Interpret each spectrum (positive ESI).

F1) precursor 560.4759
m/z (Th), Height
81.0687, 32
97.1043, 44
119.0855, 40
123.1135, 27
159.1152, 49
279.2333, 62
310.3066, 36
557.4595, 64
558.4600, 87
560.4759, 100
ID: Tentative composition C36H63O4+. The selected precursor is its M+1 isotope peak. Observed at 537 s.

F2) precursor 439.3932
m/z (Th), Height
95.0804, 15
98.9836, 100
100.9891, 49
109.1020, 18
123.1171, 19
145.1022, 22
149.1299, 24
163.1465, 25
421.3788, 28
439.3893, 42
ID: Tentative composition C31H51O+. Observed at 534 s.

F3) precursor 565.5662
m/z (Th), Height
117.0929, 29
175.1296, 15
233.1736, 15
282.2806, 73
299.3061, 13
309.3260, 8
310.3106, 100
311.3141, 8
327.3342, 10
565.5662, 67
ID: Tentative composition C36H73N2O2+. Observed at 537 s.

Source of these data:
Species: Homo sapiens
Instrument: maXis
Study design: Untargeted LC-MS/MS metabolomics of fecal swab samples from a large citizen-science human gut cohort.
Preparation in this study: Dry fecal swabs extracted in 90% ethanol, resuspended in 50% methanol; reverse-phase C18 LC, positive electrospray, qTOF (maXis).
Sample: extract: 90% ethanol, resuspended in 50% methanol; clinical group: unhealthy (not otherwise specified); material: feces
Dataset: AmericanGut3K dataset
